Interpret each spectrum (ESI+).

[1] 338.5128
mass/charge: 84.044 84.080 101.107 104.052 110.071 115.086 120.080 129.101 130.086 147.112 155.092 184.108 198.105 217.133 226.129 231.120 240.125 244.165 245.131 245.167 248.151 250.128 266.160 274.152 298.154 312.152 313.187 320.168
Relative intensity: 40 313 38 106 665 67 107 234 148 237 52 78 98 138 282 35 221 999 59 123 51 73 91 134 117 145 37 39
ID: By mass alone: 120.080 C8H10N+, 115.086 C5H11N2O+, 84.080 C5H10N+. Commonly read as 84.080 (lysine or pipecolate immonium), though other structures fit. Retention time: 2.2 min.

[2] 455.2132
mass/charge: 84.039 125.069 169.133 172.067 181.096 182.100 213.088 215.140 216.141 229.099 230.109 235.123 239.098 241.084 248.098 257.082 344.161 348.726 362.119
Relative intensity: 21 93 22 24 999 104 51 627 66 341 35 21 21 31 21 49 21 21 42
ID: Likely formula C20H30N4O8 ([M+H]+, ion C20H31N4O8+). Retention time: 2.0 min.
Ranked candidates for C20H30N4O8 [M+H]+: CC(C)C(NC(=O)C1CCCN1C(=O)C(CCC(=O)O)NC(=O)C1CCC(=O)N1)C(=O)O (in silico): 21%; none of these: 79%

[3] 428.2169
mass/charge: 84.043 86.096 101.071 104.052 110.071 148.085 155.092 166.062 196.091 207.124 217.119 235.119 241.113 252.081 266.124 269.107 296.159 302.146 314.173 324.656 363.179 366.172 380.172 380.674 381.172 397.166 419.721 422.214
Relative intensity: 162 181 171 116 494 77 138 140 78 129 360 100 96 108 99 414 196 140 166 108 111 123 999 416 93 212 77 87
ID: By mass alone: 101.071 C4H9N2O+, 86.096 C5H12N+. Commonly read as 86.096 (leucine or isoleucine immonium), though other structures fit. Retention time: 2.2 min.

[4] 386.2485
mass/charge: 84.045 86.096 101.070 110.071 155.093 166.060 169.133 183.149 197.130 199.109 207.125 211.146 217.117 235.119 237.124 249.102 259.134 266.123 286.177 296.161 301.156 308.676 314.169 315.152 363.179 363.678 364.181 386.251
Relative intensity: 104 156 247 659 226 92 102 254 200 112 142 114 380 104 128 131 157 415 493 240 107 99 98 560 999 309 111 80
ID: By mass alone: 101.070 C4H9N2O+, 86.096 C5H12N+, 84.045 C4H6NO+. Commonly read as 86.096 (leucine or isoleucine immonium), though other structures fit. Retention time: 2.0 min.

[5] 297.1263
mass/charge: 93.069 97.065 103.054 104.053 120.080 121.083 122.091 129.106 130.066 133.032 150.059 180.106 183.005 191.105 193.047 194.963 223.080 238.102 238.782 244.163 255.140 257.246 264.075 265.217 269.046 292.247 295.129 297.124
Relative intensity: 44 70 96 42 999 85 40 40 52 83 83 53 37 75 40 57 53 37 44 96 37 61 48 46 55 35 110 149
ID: Likely formula C14H20N2O3S ([M+H]+, ion C14H21N2O3S+). Retention time: 2.0 min.
Ranked candidates for C14H20N2O3S [M+H]+: H-Phe-Met-OH, CSCCC(NC(=O)C(N)Cc1ccccc1)C(=O)O: 30%; none of these: 70%

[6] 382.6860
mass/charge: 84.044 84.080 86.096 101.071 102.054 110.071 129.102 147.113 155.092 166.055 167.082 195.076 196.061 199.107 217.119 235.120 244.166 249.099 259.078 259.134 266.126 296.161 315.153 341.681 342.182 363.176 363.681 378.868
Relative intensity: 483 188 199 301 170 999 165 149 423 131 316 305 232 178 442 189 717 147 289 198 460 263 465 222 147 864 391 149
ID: By mass alone: 129.102 C6H13N2O+, 102.054 C4H8NO2+, 101.071 C4H9N2O+, 86.096 C5H12N+, 84.080 C5H10N+, 84.044 C4H6NO+. Commonly read as 86.096 (leucine or isoleucine immonium), 84.080 (lysine or pipecolate immonium), 84.044 (glutamate or glutamine fragment), though other structures fit. Retention time: 2.2 min.

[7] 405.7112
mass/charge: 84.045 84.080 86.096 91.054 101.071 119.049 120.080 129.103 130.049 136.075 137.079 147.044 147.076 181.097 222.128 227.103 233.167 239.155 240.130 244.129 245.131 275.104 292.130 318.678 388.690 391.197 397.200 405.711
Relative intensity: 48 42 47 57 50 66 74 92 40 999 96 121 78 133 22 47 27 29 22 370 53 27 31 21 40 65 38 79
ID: By mass alone: 129.103 C6H13N2O+, 120.080 C8H10N+, 91.054 C7H7+. Retention time: 2.2 min.

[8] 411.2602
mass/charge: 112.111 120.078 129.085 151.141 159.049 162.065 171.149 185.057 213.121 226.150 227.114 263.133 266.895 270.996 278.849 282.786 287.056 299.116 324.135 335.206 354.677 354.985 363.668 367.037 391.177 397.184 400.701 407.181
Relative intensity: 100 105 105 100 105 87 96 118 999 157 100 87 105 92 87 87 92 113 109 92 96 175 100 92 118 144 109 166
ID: Best ion formula, uncertain: C20H35N4O5+. Some main peaks are unassigned, so the spectrum may be mixed. Retention time: 2.0 min.

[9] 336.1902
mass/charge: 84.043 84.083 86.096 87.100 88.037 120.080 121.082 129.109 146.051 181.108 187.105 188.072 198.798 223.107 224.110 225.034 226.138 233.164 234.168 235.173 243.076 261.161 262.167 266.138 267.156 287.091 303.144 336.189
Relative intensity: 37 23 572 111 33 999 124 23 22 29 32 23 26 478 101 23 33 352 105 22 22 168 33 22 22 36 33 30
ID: Tentatively Leu-Phe-Gly, CC(C)CC(N)C(=O)NC(Cc1ccccc1)C(=O)NCC(=O)O or a related isomer (C17H25N3O4, [M+H]+). Retention time: 2.1 min.
Ranked candidates for C17H25N3O4 [M+H]+: Leu-Phe-Gly, CC(C)CC(N)C(=O)NC(Cc1ccccc1)C(=O)NCC(=O)O: 38%; Ile-Phe-Gly, CCC(C)C(N)C(=O)NC(Cc1ccccc1)C(=O)NCC(=O)O: 7%; none of these: 55%

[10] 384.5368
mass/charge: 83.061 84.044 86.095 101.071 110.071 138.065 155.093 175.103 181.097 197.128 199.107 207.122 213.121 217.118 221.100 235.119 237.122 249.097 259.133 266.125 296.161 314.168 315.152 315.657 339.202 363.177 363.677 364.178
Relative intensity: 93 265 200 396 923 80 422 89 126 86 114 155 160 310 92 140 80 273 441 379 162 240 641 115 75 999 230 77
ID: By mass alone: 101.071 C4H9N2O+, 84.044 C4H6NO+, 83.061 C4H7N2+. Commonly read as 84.044 (glutamate or glutamine fragment), though other structures fit. Retention time: 2.0 min.

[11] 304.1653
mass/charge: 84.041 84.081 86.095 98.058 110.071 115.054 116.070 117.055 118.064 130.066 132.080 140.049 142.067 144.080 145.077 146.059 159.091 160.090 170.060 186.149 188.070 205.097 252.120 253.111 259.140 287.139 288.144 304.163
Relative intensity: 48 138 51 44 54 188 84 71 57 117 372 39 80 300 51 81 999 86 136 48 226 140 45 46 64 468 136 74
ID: Peaks explained: 287.139 C16H19N2O3+, 159.091 C10H11N2+. Tentatively tryptophylvaline, CC(C)C(NC(=O)C(N)Cc1c[nH]c2ccccc12)C(=O)O or a related isomer (C16H21N3O3, [M+H]+). Retention time: 2.2 min.
Ranked candidates for C16H21N3O3 [M+H]+: tryptophylvaline, CC(C)C(NC(=O)C(N)Cc1c[nH]c2ccccc12)C(=O)O: 55%; Val-trp, CC(C)C(N)C(=O)NC(Cc1c[nH]c2ccccc12)C(=O)O: 11%; none of these: 34%

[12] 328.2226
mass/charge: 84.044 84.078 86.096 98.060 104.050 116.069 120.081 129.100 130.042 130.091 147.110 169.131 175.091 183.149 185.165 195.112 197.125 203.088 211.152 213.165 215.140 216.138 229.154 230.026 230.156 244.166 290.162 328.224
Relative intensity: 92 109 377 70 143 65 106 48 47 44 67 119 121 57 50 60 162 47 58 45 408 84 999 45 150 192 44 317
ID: Tentatively Ile-Pro-Val, CCC(C)C(N)C(=O)N1CCCC1C(=O)NC(C(=O)O)C(C)C or a related isomer (C16H29N3O4, [M+H]+). Retention time: 2.2 min.
Ranked candidates for C16H29N3O4 [M+H]+: CCC(C)C(NC(=O)C1CCCN1C(=O)C(N)C(C)C)C(=O)O: 24%; Diprotin B, CC(C)CC(NC(=O)C1CCCN1C(=O)C(N)C(C)C)C(=O)O: 17%; Ile-Pro-Val, CCC(C)C(N)C(=O)N1CCCC1C(=O)NC(C(=O)O)C(C)C: 7%; none of these: 52%

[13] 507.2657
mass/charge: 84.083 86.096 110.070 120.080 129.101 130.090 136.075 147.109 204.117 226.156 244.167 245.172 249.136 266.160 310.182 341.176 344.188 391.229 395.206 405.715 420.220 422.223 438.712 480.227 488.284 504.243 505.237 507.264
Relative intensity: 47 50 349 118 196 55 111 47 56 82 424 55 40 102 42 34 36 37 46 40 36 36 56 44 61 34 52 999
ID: By mass alone: 120.080 C8H10N+, 86.096 C5H12N+. Commonly read as 120.080 (phenylalanine immonium), though other structures fit. Retention time: 2.2 min.

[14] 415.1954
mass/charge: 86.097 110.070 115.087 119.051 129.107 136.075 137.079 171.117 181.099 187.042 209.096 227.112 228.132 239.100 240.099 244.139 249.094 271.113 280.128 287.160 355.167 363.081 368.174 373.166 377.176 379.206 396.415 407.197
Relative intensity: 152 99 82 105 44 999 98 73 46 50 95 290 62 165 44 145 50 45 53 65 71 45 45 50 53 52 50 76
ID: Best ion formula, uncertain: C21H27N4O5+. This scan alone may not settle the call. Retention time: 2.1 min.

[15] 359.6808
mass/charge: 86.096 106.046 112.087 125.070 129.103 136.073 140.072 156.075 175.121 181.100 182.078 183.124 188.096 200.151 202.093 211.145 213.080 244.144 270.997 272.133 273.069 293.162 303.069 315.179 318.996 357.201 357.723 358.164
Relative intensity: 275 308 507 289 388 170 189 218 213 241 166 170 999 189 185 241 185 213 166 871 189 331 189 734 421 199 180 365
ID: By mass alone: 129.103 C6H13N2O+, 86.096 C5H12N+. Commonly read as 86.096 (leucine or isoleucine immonium), though other structures fit. Retention time: 2.1 min.

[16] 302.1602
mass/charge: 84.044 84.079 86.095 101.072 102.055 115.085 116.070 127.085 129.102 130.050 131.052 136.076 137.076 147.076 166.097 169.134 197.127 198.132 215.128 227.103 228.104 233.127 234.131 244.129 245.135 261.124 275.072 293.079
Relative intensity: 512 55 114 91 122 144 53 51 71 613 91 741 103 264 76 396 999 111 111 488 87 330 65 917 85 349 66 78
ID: By mass alone: 136.076 C8H10NO+, 130.050 C5H8NO3+, 129.102 C6H13N2O+, 115.085 C5H11N2O+, 102.055 C4H8NO2+, 101.072 C4H9N2O+, 86.095 C5H12N+, 84.044 C4H6NO+. Commonly read as 136.076 (tyrosine immonium), 84.044 (glutamate or glutamine fragment), though other structures fit. Retention time: 2.2 min.

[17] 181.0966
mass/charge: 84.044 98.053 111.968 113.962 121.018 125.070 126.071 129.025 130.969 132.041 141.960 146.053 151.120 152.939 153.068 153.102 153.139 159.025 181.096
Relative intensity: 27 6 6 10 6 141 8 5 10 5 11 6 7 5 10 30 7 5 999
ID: Best ion formula, uncertain: C9H13N2O2+. This scan alone may not settle the call. Retention time: 2.0 min.

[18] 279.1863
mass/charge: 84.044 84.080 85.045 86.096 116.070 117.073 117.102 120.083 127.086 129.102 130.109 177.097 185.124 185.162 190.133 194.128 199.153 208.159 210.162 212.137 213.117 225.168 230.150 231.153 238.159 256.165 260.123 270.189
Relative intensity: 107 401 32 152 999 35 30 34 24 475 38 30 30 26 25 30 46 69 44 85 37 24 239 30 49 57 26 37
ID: Best ion formula, uncertain: C19H23N2+. This scan alone may not settle the call. Some main peaks are unassigned, so the spectrum may be mixed. Retention time: 2.2 min.

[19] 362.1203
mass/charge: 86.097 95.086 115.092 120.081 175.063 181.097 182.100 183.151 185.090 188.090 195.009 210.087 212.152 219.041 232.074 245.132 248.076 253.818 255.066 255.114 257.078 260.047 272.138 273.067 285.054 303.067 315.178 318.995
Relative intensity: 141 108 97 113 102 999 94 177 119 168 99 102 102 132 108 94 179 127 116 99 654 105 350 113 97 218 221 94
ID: By mass alone: 120.081 C8H10N+, 95.086 C7H11+, 86.097 C5H12N+. Retention time: 2.1 min.

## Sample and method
Organism listed for the study: Homo sapiens
Acquired on: maXis
Sample metadata: material: culture supernatant; strain: Gardnerella vaginalis JCP8017A; extract: SPE, 100% methanol elution; setting: anaerobic; method: C18 reverse phase, positive ESI, maXis Impact HD; medium: tryptic soy broth
Dataset: HMP cultures full set
